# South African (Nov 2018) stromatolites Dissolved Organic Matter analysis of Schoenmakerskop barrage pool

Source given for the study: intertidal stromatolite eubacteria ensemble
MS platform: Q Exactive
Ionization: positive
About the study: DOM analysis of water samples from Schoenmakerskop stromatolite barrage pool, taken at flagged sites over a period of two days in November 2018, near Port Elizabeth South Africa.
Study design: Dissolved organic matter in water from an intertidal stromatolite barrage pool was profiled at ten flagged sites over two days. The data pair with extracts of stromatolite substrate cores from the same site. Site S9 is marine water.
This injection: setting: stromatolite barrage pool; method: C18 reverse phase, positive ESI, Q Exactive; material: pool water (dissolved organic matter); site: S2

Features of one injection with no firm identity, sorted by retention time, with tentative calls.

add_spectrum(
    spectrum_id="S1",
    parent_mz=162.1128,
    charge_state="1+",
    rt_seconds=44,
    ions=[(84.0445, 8.7, "C4H6NO+ loss of C3H10O2"), (84.9598, 9.8), (85.0285, 4.0, "C4H5O2+ loss of C3H11NO"), (88.0394, 1.9, "C3H6NO2+ loss of C4H10O"), (97.0078, 1.5), (98.0601, 4.3, "C5H8NO+ loss of C2H8O2"), (102.0550, 5.7, "C4H8NO2+ loss of C3H8O"), (102.0913, 4.5, "C5H12NO+ loss of C2H4O2"), (102.9703, 2.6), (103.0390, 18.1, "C4H7O3+ loss of C3H9N"), (111.0231, 2.3), (116.0706, 8.4, "C5H10NO2+ loss of C2H6O"), (118.0860, 1.3, "C5H12NO2+ loss of C2H4O"), (120.8783, 11.8), (130.0499, 2.4), (144.0657, 2.4), (148.0186, 1.5), (162.1127, 100.0, "C7H16NO3+ (precursor)")]
)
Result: Ion formula probably C7H16NO3+. (p = 0.78)

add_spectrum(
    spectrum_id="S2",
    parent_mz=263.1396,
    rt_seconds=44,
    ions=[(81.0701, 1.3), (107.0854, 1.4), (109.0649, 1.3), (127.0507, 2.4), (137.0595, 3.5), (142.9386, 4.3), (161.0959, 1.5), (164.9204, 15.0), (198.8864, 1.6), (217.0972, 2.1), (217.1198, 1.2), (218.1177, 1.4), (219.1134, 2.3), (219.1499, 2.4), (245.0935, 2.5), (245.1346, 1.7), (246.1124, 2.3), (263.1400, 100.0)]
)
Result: Losses from the precursor: NH3 to 246.1124, CO2 to 219.1499, C2H6O to 217.0972. Low-mass fragments fit 137.0595 C8H9O2+, 109.0649 C7H9O+, 107.0854 C8H11+, 81.0701 C6H9+.

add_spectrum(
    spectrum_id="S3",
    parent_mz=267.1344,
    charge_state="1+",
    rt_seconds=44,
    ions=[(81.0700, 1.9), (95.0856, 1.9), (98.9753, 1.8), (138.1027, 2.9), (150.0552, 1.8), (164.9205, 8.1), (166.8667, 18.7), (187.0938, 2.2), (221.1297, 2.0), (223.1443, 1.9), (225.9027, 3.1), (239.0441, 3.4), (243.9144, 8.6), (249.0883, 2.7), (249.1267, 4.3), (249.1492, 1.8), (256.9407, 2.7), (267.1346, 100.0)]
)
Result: Losses from the precursor: CO2 to 223.1443, CH2O2 to 221.1297. Low-mass fragments fit 138.1027 C7H12N3+, 95.0856 C7H11+, 81.0700 C6H9+.

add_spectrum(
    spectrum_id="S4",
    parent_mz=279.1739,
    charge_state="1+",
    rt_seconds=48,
    ions=[(81.0699, 5.0, "C6H9+"), (84.9598, 4.3), (98.9752, 4.2), (99.0804, 4.6, "C6H11O+"), (142.1228, 4.9, "C8H16NO+"), (145.0791, 29.7, "C6H13N2S+"), (146.0631, 55.5, "C6H12NOS+"), (149.0233, 45.0), (163.0895, 5.9, "C6H15N2OS+"), (164.0737, 74.1, "C6H14NO2S+"), (181.1001, 18.5, "C6H17N2O2S+ loss of C6H10O"), (189.0063, 3.9), (201.0068, 4.7), (203.1207, 33.1, "C9H19N2OS+ loss of C3H8O2"), (219.0166, 4.1), (221.1316, 100.0, "C9H21N2O2S+ loss of C3H6O"), (251.0438, 12.5), (261.1640, 35.9)]
)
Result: Ion formula probably C12H27N2O3S+. (p = 0.77)

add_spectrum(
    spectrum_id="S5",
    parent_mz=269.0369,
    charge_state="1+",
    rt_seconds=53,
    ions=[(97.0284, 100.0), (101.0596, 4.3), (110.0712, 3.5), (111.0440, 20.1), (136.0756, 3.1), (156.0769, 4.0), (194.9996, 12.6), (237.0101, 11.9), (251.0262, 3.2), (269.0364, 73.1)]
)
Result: Losses from the precursor: CH4O to 237.0101. Candidate ion formulas, none certain: C16H10ClO2+ (71% of fragment height).

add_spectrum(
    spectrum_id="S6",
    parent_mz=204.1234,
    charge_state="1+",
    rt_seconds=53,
    ions=[(84.0445, 8.2, "C4H6NO+"), (85.0285, 100.0, "C4H5O2+"), (96.0443, 3.7), (98.0601, 4.5, "C5H8NO+"), (126.0550, 16.5, "C6H8NO2+ loss of C3H10O2"), (138.0549, 35.7, "C7H8NO2+ loss of C2H10O2"), (144.0656, 12.9, "C6H10NO3+ loss of C3H8O"), (144.1019, 5.2, "C7H14NO2+ loss of C2H4O2"), (145.0495, 18.9, "C6H9O4+ loss of C3H9N"), (168.0655, 5.7), (186.0741, 3.1), (204.1230, 50.0, "C9H18NO4+ (precursor)")]
)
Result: [M]+ of C9H18NO4; a weak lead is Acetylcarnitine, CC(=O)OC(CC(=O)O)C[N+](C)(C)C or something close to it. Class: Fatty Acyls. (p = 0.57).
Possible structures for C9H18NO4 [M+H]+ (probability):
- Acetylcarnitine, CC(=O)OC(CC(=O)O)C[N+](C)(C)C: 0.30
- other: 0.70

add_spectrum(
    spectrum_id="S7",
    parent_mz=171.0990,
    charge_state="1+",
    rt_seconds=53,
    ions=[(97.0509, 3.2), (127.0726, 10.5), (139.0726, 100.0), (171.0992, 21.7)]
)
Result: [M+H]+ of C5H10N6O, probably 2-N-(methoxymethyl)-1,3,5-triazine-2,4,6-triamine, COCNc1nc(N)nc(N)n1. (p = 0.71).
Possible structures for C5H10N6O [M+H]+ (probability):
- 2-N-(methoxymethyl)-1,3,5-triazine-2,4,6-triamine, COCNc1nc(N)nc(N)n1: 0.71
- other: 0.29

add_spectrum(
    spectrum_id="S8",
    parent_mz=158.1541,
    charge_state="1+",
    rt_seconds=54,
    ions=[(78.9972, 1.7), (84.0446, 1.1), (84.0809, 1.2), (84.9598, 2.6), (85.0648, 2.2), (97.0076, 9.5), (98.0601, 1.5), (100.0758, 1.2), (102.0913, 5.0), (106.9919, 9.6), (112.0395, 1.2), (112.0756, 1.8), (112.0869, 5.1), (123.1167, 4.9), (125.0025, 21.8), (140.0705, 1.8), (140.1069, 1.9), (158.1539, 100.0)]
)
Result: Ion formula probably C9H20NO+. A better scan would help confirm this.

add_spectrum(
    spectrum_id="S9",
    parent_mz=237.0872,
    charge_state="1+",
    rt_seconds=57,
    ions=[(146.0599, 100.0, "C9H8NO+ loss of C2H5NO3"), (191.0818, 4.1, "C10H11N2O2+ loss of CH2O2"), (219.0784, 4.0), (237.0874, 27.7, "C11H13N2O4+ (precursor)")]
)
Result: The ion is C11H13N2O4+. A better scan would help confirm this. (p = 0.97).
Possible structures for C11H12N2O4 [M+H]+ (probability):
- 3-(3-hydroxy-2-oxo-2,3-dihydro-1H-indol-3-yl)-alanine, NC(CC1(O)C(=O)Nc2ccccc21)C(=O)O: 0.31
- O=C(O)C(Cc1c[nH]c2ccc(O)cc12)NO: 0.05
- Formylkynurenine, NC(CC(=O)c1ccccc1NC=O)C(=O)O: 0.04
- other: 0.60

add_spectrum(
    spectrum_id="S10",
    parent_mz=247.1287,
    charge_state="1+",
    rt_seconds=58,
    ions=[(84.0444, 5.4, "C4H6NO+"), (86.0965, 100.0, "C5H12N+"), (118.0862, 5.0, "C5H12NO2+"), (126.0550, 4.1, "C6H8NO2+"), (183.1129, 12.0, "C9H15N2O2+ loss of CH2O2 + H2O"), (229.1181, 7.5, "C10H17N2O4+ loss of H2O")]
)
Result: C10H19N2O5+; most likely C10H18N2O5 as [M+H]+. No structure assigned. (p = 0.98).
Possible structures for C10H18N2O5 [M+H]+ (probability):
- Leu-Asp, CC(C)CC(N)C(=O)NC(CC(=O)O)C(=O)O: 0.06
- Ile-Asp, CCC(C)C(N)C(=O)NC(CC(=O)O)C(=O)O: 0.05
- other: 0.89

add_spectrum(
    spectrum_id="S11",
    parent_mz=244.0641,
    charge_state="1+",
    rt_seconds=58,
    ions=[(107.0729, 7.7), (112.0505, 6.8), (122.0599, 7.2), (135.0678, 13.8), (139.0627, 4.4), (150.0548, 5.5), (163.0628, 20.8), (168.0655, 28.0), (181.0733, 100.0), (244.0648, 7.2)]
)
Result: Candidate ion formulas, none certain: C10H14NO4S+ (85% of fragment height). The first would be C10H13NO4S as [M+H]+. Assuming C10H14NO4S+: fragments: 168.0655 C8H10NO3+, 150.0548 C8H8NO2+, 122.0599 C7H8NO+.

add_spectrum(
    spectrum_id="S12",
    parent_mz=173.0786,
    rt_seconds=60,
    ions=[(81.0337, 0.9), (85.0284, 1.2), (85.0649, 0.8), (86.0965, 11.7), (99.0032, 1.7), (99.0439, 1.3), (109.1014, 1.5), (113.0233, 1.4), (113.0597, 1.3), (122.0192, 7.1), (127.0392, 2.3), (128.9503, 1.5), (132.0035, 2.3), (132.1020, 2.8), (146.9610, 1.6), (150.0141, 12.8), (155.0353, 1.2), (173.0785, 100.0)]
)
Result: Low-mass fragments fit 127.0392 C6H7O3+, 113.0233 C5H5O3+, 99.0439 C5H7O2+.

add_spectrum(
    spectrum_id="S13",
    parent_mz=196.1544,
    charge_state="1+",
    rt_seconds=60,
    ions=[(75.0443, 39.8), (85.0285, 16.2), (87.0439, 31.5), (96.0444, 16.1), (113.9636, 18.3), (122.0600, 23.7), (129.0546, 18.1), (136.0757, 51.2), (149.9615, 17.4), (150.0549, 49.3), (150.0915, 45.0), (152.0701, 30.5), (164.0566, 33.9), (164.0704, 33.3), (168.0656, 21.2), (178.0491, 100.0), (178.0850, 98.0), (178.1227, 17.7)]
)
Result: Ion formula probably C8H22NO4+. A better scan would help confirm this.

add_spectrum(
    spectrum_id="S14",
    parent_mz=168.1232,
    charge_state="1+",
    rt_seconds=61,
    ions=[(84.9597, 3.3), (89.0597, 100.0, "C4H9O2+ (piece *CCOCCO)"), (105.9629, 6.0), (107.0702, 6.7, "C4H11O3+ (piece *OCCOCCO)"), (126.0549, 6.8), (133.0858, 10.8, "C6H13O3+ loss of H2O + NH3"), (140.0704, 9.3), (150.0548, 5.0), (151.0964, 48.1, "C6H15O4+ loss of NH3")]
)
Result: [M+NH4]+ of C6H14O4, probably Triethylene glycol, OCCOCCOCCO. (p = 0.81).
Possible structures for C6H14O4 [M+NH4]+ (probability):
- Triethylene glycol, OCCOCCOCCO: 0.81
- other: 0.19

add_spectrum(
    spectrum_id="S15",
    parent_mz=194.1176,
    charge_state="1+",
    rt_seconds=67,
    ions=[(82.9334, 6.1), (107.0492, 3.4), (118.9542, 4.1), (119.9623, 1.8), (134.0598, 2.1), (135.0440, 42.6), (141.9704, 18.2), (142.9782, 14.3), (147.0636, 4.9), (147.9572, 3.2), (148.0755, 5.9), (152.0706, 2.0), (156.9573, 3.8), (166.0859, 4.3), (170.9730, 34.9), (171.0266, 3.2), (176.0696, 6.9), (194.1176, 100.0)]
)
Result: The ion is C11H16NO2+. A better scan would help confirm this.

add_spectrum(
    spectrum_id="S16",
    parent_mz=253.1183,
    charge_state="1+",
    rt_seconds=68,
    ions=[(105.0697, 1.7, "C8H9+"), (107.0856, 1.7, "C8H11+"), (120.0808, 18.7, "C8H10N+"), (123.0801, 2.0, "C8H11O+"), (133.1011, 2.1, "C10H13+"), (136.0756, 5.8, "C8H10NO+"), (137.0592, 1.8, "C8H9O2+"), (161.0962, 1.8, "C11H13O+ loss of CH4N2O3"), (165.0541, 3.4, "C9H9O3+ loss of C3H8N2O"), (175.1119, 1.9), (179.1065, 1.6, "C11H15O2+ loss of CH2N2O2"), (189.0567, 3.9), (189.0908, 1.6), (207.1140, 6.5), (235.0726, 4.1), (235.1080, 8.3, "C12H15N2O3+ loss of H2O"), (235.1330, 2.4), (253.1190, 100.0, "C12H17N2O4+ (precursor)")]
)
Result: C12H17N2O4+; most likely C12H16N2O4 as [M+H]+. No structure assigned. (p = 0.79)

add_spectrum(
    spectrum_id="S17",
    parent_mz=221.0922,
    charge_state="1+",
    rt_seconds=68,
    ions=[(81.0347, 5.6), (97.0771, 3.4), (125.0233, 11.9, "C6H5O3+ loss of C5H8N2"), (130.0651, 38.8, "C9H8N+ loss of C2H5NO3"), (132.0443, 14.6, "C8H6NO+ loss of C3H7NO2"), (137.0598, 4.1, "C8H9O2+ loss of C3H4N2O"), (157.0760, 51.6, "C10H9N2+ loss of CH2O2 + H2O"), (158.0601, 66.3, "C10H8NO+ loss of CH5NO2"), (161.0961, 9.3), (165.0545, 5.9, "C9H9O3+ loss of C2H4N2"), (175.0866, 100.0, "C10H11N2O+ loss of CH2O2"), (175.1117, 3.9), (176.0705, 4.8, "C10H10NO2+ loss of CH3NO"), (179.1060, 5.7), (193.0609, 4.0), (203.0815, 50.0, "C11H11N2O2+ loss of H2O"), (204.0652, 5.2, "C11H10NO3+ loss of NH3"), (221.0915, 47.6, "C11H13N2O3+ (precursor)")]
)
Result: Tentatively Oxindolylalanine, NC(CC1C(=O)Nc2ccccc21)C(=O)O (C11H12N2O3, [M+H]+). (p = 0.61).
Possible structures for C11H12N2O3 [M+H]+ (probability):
- Oxindolylalanine, NC(CC1C(=O)Nc2ccccc21)C(=O)O: 0.61
- O=C(O)C1CC2c3ccccc3NOC2N1: 0.04
- 2-(3-amino-2-oxo-3,4-dihydro-1H-quinolin-4-yl)acetic acid, NC1C(=O)Nc2ccccc2C1CC(=O)O: 0.04
- O=C(O)C1CC2(O)c3ccccc3NC2N1: 0.03
- other: 0.28

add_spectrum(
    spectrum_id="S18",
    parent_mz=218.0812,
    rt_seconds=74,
    ions=[(85.0285, 100.0, "C4H5O2+"), (138.0548, 3.8), (144.1019, 3.2), (159.0652, 16.9), (218.0801, 81.1, "C12H12NO3+ (precursor)")]
)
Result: The ion is C12H12NO3+. A better scan would help confirm this. (p = 0.92)

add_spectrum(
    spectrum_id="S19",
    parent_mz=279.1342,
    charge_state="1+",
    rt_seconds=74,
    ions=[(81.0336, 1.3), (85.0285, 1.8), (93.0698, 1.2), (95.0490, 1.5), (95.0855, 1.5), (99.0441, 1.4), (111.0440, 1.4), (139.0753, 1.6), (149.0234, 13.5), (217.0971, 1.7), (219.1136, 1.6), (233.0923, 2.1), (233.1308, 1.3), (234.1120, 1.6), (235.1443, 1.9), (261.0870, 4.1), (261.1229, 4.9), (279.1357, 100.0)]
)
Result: Losses from the precursor: H2O to 261.1229, CO2 to 235.1443, C2H6O to 233.0923, C2H4O2 to 219.1136. Low-mass fragments fit 139.0753 C8H11O2+, 111.0440 C6H7O2+, 99.0441 C5H7O2+, 95.0855 C7H11+, 95.0490 C6H7O+, 93.0698 C7H9+, 85.0285 C4H5O2+, 81.0336 C5H5O+.

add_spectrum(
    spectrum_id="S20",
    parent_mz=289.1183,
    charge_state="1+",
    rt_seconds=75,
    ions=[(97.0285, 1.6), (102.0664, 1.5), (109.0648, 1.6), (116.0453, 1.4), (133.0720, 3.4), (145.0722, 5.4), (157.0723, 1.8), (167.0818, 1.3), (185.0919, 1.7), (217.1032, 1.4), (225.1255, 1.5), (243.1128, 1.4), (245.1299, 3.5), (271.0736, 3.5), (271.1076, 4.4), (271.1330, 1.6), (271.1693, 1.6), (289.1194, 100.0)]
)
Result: Ion formula probably C15H17N2O4+. A better scan would help confirm this.

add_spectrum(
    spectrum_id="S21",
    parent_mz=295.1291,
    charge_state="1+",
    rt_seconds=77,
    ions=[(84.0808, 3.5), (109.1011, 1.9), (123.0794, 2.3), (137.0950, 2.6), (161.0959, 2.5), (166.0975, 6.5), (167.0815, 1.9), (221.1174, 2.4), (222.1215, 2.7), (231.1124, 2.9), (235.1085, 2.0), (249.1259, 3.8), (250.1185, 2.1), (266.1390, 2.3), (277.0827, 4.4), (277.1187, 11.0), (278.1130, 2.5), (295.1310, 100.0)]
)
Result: Losses from the precursor: H2O to 277.1187, C2H4O2 to 235.1085, CH2O2 + H2O to 231.1124. Low-mass fragments fit 167.0815 C8H11N2O2+, 166.0975 C8H12N3O+, 109.1011 C8H13+, 84.0808 C5H10N+. Often a marker: 84.0808 (lysine or pipecolate immonium); isomers are possible.

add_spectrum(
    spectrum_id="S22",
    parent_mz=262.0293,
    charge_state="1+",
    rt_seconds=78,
    ions=[(130.0411, 100.0, "C4H5FN3O+")]
)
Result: Tentatively Emtricitabine carboxylic acid, Nc1nc(=O)n(C2CSC(C(=O)O)O2)cc1F (C8H8FN3O4S, [M+H]+). (p = 0.60).
Possible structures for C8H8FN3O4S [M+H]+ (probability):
- Emtricitabine carboxylic acid, Nc1nc(=O)n(C2CSC(C(=O)O)O2)cc1F: 0.60
- other: 0.40

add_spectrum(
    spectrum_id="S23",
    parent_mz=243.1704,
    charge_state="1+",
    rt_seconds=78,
    ions=[(95.0490, 1.1, "C6H7O+"), (99.0440, 1.5, "C5H7O2+"), (109.0644, 1.1, "C7H9O+"), (111.0439, 1.0, "C6H7O2+"), (127.0500, 1.4, "C5H7N2O2+"), (130.0076, 1.8), (137.0592, 1.4), (139.0862, 1.2, "C7H11N2O+"), (140.1069, 1.5, "C8H14NO+"), (148.0184, 3.0), (165.0541, 1.1), (171.1127, 15.2, "C8H15N2O2+ loss of C4H8O"), (180.0639, 4.8), (197.0664, 2.4), (197.1291, 1.6, "C10H17N2O2+ loss of C2H6O"), (199.1228, 1.2), (225.1247, 2.7), (243.1702, 100.0, "C12H23N2O3+ (precursor)")]
)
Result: The ion is C12H23N2O3+. A better scan would help confirm this. (p = 0.96)

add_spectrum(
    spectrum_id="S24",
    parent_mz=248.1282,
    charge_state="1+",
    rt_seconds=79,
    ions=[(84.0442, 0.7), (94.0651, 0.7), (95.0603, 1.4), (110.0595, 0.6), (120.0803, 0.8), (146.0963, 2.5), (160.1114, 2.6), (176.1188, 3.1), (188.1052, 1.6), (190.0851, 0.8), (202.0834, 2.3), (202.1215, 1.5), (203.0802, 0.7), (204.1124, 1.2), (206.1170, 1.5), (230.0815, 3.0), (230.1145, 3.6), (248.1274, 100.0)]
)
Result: Ion formula probably C14H18NO3+.

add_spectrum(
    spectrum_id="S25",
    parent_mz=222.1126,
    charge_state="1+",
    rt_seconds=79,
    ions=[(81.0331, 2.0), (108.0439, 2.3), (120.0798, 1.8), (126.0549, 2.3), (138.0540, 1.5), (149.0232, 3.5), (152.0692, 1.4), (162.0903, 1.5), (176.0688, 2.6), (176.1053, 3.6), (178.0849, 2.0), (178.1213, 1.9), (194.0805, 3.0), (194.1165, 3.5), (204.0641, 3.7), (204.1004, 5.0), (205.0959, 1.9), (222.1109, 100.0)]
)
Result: The ion is C12H16NO3+. A better scan would help confirm this.
